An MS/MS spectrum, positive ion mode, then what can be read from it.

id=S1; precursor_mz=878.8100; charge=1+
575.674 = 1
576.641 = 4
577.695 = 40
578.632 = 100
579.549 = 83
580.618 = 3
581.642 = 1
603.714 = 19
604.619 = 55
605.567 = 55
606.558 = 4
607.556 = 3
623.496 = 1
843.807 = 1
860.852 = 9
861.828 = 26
Ion formula probably C55H106NO6+. What was isolated is the M+2 isotope of that ion. Eluted at 70.7 min.

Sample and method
Organism: Mus musculus
MS platform: LTQ Orbitrap Velos
Time: 1 days
Material: lung
Method: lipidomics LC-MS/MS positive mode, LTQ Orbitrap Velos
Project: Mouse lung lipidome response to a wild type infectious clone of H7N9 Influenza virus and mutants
Tags: omics, lipidomics, H7N9
Accession: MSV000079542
